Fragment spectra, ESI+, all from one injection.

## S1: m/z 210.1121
95.0847,22 [C7H11+] 110.0597,51 [C6H8NO+] 111.0668,22 122.0963,21 [C8H12N+] 123.0801,25 [C8H11O+] 124.0753,100 [C7H10NO+] 138.0892,15 152.0699,21 [C8H10NO2+] 164.1069,56 [C10H14NO+] 192.1016,16 [C11H14NO2+]
Annotation: C11H16NO3+; most likely C11H15NO3 as [M+H]+. No structure assigned. RT 3.3 min.

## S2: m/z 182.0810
91.0535,18 [C7H7+] 93.0550,8 [C3H9O3+] 108.0434,7 [C6H6NO+] 108.0798,12 [C7H10N+] 120.0817,5 [C8H10N+] 121.0918,7 122.0571,7 136.0758,100 [C8H10NO+] 164.0695,16
Annotation: Best ion formula, uncertain: C9H12NO3+. The call may need more than this one scan. RT 3.4 min.

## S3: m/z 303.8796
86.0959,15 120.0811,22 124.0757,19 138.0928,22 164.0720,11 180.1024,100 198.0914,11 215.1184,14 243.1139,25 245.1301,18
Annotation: Unknown. RT 3.4 min.

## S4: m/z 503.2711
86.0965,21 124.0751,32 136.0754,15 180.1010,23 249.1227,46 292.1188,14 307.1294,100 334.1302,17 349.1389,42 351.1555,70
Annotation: Ion formula C22H39N4O9+; adduct and structure open. A better scan would help confirm this. RT 3.5 min.

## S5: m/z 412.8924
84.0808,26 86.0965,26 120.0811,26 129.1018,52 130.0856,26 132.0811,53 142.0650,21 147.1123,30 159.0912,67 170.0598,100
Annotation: Fragments with one fitting formula: 142.0650 C10H8N+, 132.0811 C9H10N+, 129.1018 C6H13N2O+, 120.0811 C8H10N+, 86.0965 C5H12N+, 84.0808 C5H10N+. Commonly read as 120.0811 (phenylalanine immonium), 86.0965 (leucine or isoleucine immonium), 84.0808 (lysine or pipecolate immonium), though other structures fit. RT 3.5 min.

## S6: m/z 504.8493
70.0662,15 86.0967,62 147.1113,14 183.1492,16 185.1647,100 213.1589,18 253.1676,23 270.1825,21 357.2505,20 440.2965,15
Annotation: Fragments with one fitting formula: 86.0967 C5H12N+. Commonly read as 86.0967 (leucine or isoleucine immonium), though other structures fit. RT 3.5 min.

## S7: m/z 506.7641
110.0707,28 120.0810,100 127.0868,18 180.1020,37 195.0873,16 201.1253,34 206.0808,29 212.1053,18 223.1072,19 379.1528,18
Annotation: Fragments with one fitting formula: 127.0868 C6H11N2O+, 120.0810 C8H10N+. Commonly read as 120.0810 (phenylalanine immonium), though other structures fit. RT 3.7 min.

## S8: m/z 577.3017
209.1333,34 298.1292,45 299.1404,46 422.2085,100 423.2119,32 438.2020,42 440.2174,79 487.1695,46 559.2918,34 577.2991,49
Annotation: Precursor loses H2O to 559.2918. RT 3.8 min.

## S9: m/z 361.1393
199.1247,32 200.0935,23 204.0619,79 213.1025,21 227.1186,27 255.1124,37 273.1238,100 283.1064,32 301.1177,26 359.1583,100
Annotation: Best ion formula, uncertain: C18H21N2O6+. RT 3.8 min.

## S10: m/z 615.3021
166.0863,22 [C9H12NO2+] 193.1336,27 [C11H17N2O+] 194.0814,71 [C10H12NO3+] 238.0710,46 [C11H12NO5+] 291.1332,37 [C15H19N2O4+] 299.1399,26 [C17H19N2O3+] 414.2030,100 [C22H28N3O5+] 415.2037,33 474.2243,43 [C24H32N3O7+] 597.2927,37 [C31H41N4O8+]
Annotation: C31H43N4O9+; most likely C31H42N4O9 as [M+H]+. No structure assigned. RT 4.1 min.

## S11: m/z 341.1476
147.0661,6 [C6H11O4+] 183.0588,10 189.0227,34 190.0265,5 207.0335,34 217.0706,100 [C10H12NNaO3+•] 218.0723,7 225.0430,17 313.1517,5 [C16H22N2NaO3+] 341.1489,34 [C17H22N2NaO4+ precursor]
Annotation: Best ion formula, uncertain: C17H22N2NaO4+. This ion alone may not settle the call. RT 4.1 min.

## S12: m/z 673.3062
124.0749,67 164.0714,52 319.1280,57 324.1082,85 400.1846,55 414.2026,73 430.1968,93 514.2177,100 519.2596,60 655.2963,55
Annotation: Precursor loses H2O to 655.2963. RT 4.1 min.

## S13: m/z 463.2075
170.0933,7 180.1020,26 [C10H14NO2+] 206.0827,6 216.1020,26 [C13H14NO2+] 241.1289,8 [C9H21O7+] 244.0964,16 [C14H14NO3+] 262.1077,35 [C14H16NO4+] 290.1021,28 [C15H16NO5+] 308.1129,100 [C15H18NO6+] 309.1168,20
Annotation: Best ion formula, uncertain: C23H31N2O8+. RT 4.1 min.

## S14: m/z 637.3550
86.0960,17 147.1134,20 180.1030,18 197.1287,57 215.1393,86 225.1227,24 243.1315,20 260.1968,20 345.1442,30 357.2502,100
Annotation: Fragments with one fitting formula: 86.0960 C5H12N+. Commonly read as 86.0960 (leucine or isoleucine immonium), though other structures fit. RT 4.1 min.

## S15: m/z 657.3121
124.0747,39 [C5H8N4+•] 182.0831,35 [C12H10N2+•] 193.1335,27 [C11H17N2O+] 236.0907,29 [C10H12N4O3+•] 280.0808,48 [C13H14NO6+] 289.1535,26 393.1648,30 [C19H25N2O7+] 456.2115,100 [C21H32N2O9+•] 457.2064,26 [C22H33O10+] 639.2927,29
Annotation: Best ion formula, uncertain: C33H45N4O10+. This ion alone may not settle the call. RT 4.2 min.

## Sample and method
Species: Acinonyx jubatus
Mass spectrometer: maXis
Treatment: diet change to new meat diet
Method: C18 positive ESI maXis
Health: healthy
Material: feces
Dataset: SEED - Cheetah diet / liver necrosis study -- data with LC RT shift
